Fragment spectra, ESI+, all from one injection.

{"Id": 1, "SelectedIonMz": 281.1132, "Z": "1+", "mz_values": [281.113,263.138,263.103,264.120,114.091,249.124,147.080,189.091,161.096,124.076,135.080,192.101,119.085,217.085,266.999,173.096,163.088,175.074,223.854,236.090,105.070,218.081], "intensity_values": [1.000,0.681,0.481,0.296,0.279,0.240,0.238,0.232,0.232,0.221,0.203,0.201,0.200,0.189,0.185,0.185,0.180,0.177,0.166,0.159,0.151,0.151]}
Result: Peaks explained: 263.103 C13H15N2O4+, 114.091 C6H12NO+. Tentative composition C13H17N2O5+. Retention 2.0 min.

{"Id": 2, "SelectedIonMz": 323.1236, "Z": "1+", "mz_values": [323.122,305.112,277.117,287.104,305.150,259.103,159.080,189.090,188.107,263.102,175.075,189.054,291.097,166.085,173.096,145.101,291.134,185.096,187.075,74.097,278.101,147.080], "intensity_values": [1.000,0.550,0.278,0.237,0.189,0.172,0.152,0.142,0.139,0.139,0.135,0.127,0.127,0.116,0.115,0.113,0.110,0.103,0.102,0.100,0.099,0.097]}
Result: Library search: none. No confident formula. Neutral losses: 2 H2O to 287.104. Fragments with one fitting formula: 145.101 C11H13+, 74.097 C4H12N+. Retention 2.0 min.

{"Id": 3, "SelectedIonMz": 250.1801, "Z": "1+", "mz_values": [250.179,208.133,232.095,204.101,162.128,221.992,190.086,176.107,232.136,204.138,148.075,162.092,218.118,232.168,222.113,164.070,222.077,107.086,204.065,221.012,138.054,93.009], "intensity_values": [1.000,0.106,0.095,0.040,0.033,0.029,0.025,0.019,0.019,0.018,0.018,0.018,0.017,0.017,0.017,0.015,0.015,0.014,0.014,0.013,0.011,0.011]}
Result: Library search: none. No confident formula. Neutral losses: C3H6 to 208.133, C2H6O to 204.138. Fragments with one fitting formula: 162.128 C11H16N+, 107.086 C8H11+. Retention 2.0 min.

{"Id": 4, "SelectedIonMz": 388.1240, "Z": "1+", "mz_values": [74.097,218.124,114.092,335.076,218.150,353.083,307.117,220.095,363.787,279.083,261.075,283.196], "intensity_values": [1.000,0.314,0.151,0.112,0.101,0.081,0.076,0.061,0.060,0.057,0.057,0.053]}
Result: Tentative composition C16H22NO10+. Another ion of the same compound would help confirm this. Retention 2.0 min.

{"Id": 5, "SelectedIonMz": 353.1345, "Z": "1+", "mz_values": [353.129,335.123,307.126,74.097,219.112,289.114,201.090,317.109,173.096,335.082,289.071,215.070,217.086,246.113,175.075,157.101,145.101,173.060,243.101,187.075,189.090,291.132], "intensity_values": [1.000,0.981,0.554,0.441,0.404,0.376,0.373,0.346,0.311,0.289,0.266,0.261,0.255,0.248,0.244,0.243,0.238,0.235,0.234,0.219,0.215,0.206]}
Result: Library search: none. No confident formula. Fragments with one fitting formula: 157.101 C12H13+, 145.101 C11H13+, 74.097 C4H12N+. Retention 2.0 min.

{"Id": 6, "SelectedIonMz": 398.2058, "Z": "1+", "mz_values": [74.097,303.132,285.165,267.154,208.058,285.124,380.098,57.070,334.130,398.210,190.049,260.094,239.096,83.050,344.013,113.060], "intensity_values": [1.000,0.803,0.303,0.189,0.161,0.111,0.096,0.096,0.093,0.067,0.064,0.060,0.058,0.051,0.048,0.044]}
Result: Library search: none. No confident formula. Fragments with one fitting formula: 74.097 C4H12N+, 57.070 C4H9+. Retention 2.0 min.

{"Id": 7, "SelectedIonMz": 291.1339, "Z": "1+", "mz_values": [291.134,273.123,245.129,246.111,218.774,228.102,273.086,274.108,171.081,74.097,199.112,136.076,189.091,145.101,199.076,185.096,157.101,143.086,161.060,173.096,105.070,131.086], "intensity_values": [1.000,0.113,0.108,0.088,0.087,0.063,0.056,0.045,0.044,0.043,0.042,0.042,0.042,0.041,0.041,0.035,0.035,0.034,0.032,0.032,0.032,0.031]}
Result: Assigned ions: 245.129 C14H17N2O2+, 228.102 C14H14NO2+. The ion is C15H19N2O4+. Retention 2.0 min.

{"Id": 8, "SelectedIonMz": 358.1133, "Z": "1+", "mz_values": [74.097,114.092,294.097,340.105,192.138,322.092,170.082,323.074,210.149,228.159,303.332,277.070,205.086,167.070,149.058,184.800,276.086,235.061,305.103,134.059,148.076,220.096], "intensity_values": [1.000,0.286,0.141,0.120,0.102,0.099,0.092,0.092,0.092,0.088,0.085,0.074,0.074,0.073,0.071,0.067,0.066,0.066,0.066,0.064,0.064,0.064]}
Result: Fragment formulas: 114.092 C6H12NO+, 74.097 C4H12N+. Tentative composition C15H20NO9+. Retention 2.0 min.

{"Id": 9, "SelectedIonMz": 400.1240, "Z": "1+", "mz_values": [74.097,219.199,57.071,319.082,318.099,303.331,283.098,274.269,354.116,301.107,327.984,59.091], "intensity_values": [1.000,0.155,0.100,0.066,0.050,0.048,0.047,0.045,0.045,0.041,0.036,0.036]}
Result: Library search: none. Formula candidates: C17H22NO10+ (41% of fragment height). Fragments with one fitting formula: 74.097 C4H12N+. Retention 2.0 min.

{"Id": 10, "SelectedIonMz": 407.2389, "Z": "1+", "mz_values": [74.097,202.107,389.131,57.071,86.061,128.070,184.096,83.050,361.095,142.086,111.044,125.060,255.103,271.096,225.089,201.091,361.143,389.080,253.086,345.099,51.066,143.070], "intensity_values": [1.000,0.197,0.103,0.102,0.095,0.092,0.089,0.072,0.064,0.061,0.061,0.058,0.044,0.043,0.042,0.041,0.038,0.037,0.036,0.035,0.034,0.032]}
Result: Tentative composition C18H35N2O8+. Another ion of the same compound would help confirm this. Retention 2.0 min.

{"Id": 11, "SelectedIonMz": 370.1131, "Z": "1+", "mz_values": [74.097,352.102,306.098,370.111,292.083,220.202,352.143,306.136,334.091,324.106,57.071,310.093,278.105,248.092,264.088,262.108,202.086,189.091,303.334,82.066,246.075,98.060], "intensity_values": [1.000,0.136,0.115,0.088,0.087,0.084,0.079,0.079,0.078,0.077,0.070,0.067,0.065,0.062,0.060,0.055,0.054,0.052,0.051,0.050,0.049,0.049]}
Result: Main product ions: 306.098 C15H16NO6+, 292.083 C14H14NO6+, 74.097 C4H12N+, 57.071 C4H9+. Likely formula C16H19NO9 ([M+H]+, ion C16H20NO9+). Retention 2.1 min.

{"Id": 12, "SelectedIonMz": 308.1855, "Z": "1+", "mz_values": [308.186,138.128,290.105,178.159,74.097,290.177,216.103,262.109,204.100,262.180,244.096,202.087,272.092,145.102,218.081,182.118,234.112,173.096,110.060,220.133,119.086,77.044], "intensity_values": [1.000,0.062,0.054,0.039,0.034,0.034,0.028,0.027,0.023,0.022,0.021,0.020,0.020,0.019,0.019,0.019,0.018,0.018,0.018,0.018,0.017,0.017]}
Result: Assigned ions: 290.177 C17H24NO3+, 178.159 C12H20N+, 138.128 C9H16N+, 74.097 C4H12N+. The ion is C17H26NO4+. Retention 2.1 min.

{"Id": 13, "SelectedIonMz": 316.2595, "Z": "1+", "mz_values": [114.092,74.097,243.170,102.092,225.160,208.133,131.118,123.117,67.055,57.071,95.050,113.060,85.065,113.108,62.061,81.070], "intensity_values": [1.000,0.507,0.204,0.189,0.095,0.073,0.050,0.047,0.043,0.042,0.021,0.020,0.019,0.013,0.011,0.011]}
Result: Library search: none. Formula candidates: C16H34N3O3+ (78% of fragment height). Top candidate: [M+H]+ of C16H33N3O3. Assuming C16H34N3O3+: assigned ions: 243.170 C12H23N2O3+, 114.092 C6H12NO+, 102.092 C5H12NO+, 74.097 C4H12N+. Retention 2.1 min.

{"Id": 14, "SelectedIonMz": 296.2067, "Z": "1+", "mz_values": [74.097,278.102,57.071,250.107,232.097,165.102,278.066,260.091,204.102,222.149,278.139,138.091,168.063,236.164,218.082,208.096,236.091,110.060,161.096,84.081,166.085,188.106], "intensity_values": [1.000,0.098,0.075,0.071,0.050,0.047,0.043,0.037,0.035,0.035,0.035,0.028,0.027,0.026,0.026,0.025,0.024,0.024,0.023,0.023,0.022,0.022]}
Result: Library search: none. Formula candidates: C13H30NO6+ (31% of fragment height). Fragments with one fitting formula: 74.097 C4H12N+. Retention 2.1 min.

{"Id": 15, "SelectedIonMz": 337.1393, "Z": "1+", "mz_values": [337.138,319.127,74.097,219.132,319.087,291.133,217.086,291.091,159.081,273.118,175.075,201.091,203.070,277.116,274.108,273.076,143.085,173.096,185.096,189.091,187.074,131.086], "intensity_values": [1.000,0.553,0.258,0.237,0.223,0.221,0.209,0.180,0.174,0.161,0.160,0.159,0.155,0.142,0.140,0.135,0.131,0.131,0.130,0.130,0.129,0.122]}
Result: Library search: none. No confident formula. Fragments with one fitting formula: 131.086 C10H11+, 74.097 C4H12N+. Retention 2.1 min.

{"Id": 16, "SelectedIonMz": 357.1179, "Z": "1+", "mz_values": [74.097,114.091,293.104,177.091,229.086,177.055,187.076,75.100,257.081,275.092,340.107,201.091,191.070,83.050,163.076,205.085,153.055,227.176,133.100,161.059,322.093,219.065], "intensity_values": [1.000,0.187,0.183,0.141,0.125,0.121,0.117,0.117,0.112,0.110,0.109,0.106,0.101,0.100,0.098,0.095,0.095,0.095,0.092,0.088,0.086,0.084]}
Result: Peaks explained: 229.086 C14H13O3+, 177.091 C11H13O2+, 177.055 C10H9O3+. Tentative composition C16H21O9+. Retention 2.1 min.

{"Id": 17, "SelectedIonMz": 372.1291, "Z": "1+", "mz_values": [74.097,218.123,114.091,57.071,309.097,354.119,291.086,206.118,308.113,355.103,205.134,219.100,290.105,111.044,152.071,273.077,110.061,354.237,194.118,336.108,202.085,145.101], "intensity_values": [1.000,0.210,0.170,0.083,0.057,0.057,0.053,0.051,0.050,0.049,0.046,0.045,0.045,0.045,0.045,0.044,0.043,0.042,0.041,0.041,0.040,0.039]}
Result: Fragments: 114.091 C6H12NO+, 74.097 C4H12N+, 57.071 C4H9+. Tentative composition C16H22NO9+. Retention 2.2 min.

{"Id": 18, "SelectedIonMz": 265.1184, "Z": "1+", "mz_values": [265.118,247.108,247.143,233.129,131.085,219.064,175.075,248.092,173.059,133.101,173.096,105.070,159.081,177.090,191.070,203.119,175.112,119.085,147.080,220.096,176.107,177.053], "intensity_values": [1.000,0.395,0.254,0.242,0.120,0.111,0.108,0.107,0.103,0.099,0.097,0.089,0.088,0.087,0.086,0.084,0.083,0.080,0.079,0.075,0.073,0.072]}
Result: Tentative composition C13H17N2O4+. Retention 2.2 min.

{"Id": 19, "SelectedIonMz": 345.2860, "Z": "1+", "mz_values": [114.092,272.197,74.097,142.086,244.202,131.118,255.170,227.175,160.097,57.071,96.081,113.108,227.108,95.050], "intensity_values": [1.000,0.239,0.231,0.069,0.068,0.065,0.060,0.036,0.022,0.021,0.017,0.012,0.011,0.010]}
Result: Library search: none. Formula candidates: C17H37N4O3+ (63% of fragment height). Fragments with one fitting formula: 142.086 C7H12NO2+, 131.118 C6H15N2O+, 114.092 C6H12NO+, 74.097 C4H12N+. Retention 2.2 min.

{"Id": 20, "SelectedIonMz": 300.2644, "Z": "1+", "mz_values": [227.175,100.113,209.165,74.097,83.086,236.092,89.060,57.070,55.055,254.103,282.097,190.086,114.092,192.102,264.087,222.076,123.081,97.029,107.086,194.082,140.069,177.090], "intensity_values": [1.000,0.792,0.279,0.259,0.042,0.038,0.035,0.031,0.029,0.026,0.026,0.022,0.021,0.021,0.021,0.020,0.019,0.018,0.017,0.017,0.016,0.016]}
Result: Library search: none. No confident formula. Fragments with one fitting formula: 100.113 C6H14N+, 74.097 C4H12N+. Retention 2.2 min.

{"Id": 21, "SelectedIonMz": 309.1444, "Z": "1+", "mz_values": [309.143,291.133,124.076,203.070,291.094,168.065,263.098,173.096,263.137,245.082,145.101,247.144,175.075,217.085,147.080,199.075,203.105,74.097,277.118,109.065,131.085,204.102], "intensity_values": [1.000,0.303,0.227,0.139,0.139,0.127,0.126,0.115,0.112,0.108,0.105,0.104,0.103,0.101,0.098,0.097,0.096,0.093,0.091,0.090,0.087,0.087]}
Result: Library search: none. No confident formula. Neutral losses: CH4O to 277.118. Fragments with one fitting formula: 124.076 C7H10NO+, 109.065 C7H9O+, 74.097 C4H12N+. Retention 2.2 min.

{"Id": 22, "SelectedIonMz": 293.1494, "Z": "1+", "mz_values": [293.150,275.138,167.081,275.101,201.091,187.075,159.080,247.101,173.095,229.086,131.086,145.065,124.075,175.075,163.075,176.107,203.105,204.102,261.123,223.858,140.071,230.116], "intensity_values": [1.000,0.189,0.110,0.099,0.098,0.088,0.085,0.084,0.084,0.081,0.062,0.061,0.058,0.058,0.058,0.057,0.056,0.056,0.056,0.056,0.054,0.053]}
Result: Assigned ions: 229.086 C14H13O3+, 201.091 C13H13O2+, 187.075 C12H11O2+, 167.081 C8H11N2O2+, 159.080 C11H11O+, 131.086 C10H11+. Tentative composition C15H21N2O4+. Retention 2.2 min.

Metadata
Source given for the study: environmental samples
Instrument: Q Exactive
Sample: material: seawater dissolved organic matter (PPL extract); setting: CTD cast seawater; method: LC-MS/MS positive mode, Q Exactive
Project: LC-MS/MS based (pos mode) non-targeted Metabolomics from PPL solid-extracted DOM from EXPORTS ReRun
